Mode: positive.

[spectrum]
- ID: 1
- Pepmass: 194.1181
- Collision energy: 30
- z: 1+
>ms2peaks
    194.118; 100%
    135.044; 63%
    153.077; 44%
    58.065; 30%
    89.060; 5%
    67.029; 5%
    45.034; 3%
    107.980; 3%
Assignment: Tentative composition C11H16NO2+. Confidence 0.87. Retention time: 4.7 min.
Fragment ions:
- 45.034 C2H5O+
- 58.065 C3H8N+
- 135.044 C8H7O2+ loss of C3H9N
- 194.118 precursor
Possible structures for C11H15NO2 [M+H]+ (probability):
- 1,3-Benzodioxolylbutanamine, CCC(N)Cc1ccc2c(c1)OCO2, p=20%
- something else, p=80%

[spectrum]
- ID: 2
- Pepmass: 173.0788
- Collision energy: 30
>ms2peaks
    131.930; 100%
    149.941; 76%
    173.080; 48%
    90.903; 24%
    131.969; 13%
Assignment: Likely inorganic or metal-containing ion. A better scan would help confirm this. Confidence 0.78. The spectrum may be mixed. Retention time: 4.7 min.

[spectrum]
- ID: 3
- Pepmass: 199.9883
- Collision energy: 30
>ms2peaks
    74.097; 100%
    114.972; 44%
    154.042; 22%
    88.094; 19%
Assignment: Likely iron adduct ion: FeC5H8N2O3+. A better scan would help confirm this. Confidence 0.93. Retention time: 4.7 min.

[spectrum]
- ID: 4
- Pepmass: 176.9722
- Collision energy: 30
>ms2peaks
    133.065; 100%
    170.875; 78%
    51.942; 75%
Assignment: Likely inorganic or metal-containing ion. A better scan would help confirm this. Confidence 0.78. Retention time: 4.7 min.

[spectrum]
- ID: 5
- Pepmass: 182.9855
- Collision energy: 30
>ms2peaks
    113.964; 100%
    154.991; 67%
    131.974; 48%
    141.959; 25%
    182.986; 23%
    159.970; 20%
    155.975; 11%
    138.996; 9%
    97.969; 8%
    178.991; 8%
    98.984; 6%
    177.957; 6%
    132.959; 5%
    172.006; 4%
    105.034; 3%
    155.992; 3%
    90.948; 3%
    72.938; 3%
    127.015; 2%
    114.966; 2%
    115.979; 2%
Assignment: Likely inorganic or metal-containing ion. Confidence 0.80. Retention time: 4.7 min.

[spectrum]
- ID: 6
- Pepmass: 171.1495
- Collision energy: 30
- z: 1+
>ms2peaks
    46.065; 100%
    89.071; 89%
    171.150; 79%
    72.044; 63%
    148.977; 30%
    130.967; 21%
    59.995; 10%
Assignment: [M+H]+ of C9H18N2O, probably 3-Cyclohexyl-1,1-dimethylurea, CN(C)C(=O)NC1CCCCC1. Class: Organic carbonic acids and derivatives. Confidence 0.88. Retention time: 4.7 min.
Fragment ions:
- 46.065 C2H8N+
- 72.044 C3H6NO+ loss of C6H13N
- 89.071 C3H9N2O+ loss of C6H10
- 171.150 precursor
Possible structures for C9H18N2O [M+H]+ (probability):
- 3-Cyclohexyl-1,1-dimethylurea, CN(C)C(=O)NC1CCCCC1, p=88%
- something else, p=12%

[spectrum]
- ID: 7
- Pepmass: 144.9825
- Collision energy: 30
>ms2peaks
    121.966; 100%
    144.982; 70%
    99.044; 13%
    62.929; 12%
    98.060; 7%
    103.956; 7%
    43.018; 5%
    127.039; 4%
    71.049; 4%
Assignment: Likely inorganic or metal-containing ion. A better scan would help confirm this. Confidence 0.78. Retention time: 4.7 min.

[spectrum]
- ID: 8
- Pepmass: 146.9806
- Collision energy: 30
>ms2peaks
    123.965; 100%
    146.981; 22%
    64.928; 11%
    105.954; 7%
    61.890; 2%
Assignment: Likely magnesium adduct ion: MgC2H4N2O2Cl+. Confidence 0.69. Retention time: 4.7 min.

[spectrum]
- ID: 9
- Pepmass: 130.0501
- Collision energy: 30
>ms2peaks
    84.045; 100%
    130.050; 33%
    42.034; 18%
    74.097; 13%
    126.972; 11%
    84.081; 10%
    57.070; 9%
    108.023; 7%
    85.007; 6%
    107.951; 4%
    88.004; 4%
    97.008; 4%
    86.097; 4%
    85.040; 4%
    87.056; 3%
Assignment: [M+H]+ of C5H7NO3, probably Pyroglutamic acid, O=C1CCC(C(=O)O)N1. Class: Carboxylic acids and derivatives. Confidence 0.73. The spectrum may be mixed. Retention time: 4.7 min.
Fragment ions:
- 42.034 C2H4N+ loss of C3H4O3
- 84.045 C4H6NO+ loss of CH2O2
- 130.050 precursor
Possible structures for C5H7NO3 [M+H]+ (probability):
- Pyroglutamic acid, O=C1CCC(C(=O)O)N1, p=73%
- something else, p=27%

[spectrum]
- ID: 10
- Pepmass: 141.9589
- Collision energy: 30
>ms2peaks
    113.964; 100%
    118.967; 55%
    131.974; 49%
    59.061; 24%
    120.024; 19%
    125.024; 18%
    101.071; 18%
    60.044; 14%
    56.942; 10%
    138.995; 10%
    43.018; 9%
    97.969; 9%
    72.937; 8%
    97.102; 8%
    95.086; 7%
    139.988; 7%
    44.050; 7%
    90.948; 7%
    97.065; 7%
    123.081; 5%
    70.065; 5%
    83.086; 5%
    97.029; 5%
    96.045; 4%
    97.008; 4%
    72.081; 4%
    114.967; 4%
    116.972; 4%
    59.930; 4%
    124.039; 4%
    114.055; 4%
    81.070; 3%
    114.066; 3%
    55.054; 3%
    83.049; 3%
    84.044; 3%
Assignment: Likely inorganic or metal-containing ion. Confidence 0.80. Retention time: 4.7 min.

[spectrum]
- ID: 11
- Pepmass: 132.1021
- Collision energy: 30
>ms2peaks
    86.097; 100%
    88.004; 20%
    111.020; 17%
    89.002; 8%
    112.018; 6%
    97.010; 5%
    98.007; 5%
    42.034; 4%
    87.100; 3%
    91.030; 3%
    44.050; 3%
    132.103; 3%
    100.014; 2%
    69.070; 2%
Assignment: C6H14NO2+; most likely C6H13NO2 as [M+H]+. No structure assigned. Class: Carboxylic acids and derivatives. A better scan would help confirm this. Confidence 0.93. Retention time: 4.7 min.
Fragment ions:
- 42.034 C2H4N+ loss of C4H10O2
- 86.097 C5H12N+ loss of CH2O2
- 132.103 precursor
Possible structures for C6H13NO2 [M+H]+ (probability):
- Leucine, CC(C)CC(N)C(=O)O, p=12%
- Isoleucine, CCC(C)C(N)C(=O)O, p=6%
- Norleucine, CCCCC(N)C(=O)O, p=4%
- something else, p=78%

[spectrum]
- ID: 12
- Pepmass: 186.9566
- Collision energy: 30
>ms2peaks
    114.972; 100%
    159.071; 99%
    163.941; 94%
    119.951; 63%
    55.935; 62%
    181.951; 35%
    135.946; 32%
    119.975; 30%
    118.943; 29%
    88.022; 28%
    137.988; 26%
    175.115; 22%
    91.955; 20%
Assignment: Likely inorganic or metal-containing ion. Confidence 0.80. Retention time: 4.8 min.

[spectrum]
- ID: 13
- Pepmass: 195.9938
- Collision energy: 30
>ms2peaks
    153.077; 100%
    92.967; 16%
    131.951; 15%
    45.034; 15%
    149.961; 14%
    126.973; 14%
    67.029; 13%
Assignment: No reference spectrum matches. No confident formula. Retention time: 4.8 min.

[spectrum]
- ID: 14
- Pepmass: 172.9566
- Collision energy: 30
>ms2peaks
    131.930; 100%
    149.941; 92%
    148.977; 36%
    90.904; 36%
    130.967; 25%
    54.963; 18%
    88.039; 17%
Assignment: Likely inorganic or metal-containing ion. Confidence 0.80. The spectrum may be mixed. Retention time: 4.8 min.

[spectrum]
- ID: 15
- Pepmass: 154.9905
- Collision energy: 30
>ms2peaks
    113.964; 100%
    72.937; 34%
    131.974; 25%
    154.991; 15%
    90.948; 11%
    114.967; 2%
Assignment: Likely inorganic or metal-containing ion. Confidence 0.80. Retention time: 4.8 min.

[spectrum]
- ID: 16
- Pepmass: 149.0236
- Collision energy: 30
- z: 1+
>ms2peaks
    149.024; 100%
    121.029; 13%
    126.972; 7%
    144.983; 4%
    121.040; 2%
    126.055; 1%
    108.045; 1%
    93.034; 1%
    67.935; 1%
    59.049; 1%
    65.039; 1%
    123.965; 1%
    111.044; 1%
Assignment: The ion is C8H5O3+. May be an in-source fragment. Retention time: 4.8 min.

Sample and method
Acquired on: Thermo Orbitrap Exploris 120
This injection: method: positive ion mode; treatment: psychrophilic isolate inoculated, 6.5 C for 10 days; material: sterilized milk culture; group: psychrophile; strain: isolate A40; chromatography: Reversed phase; ACQUITY UPLC HSS T3 (150 x 2.1mm,1.8um)
Title: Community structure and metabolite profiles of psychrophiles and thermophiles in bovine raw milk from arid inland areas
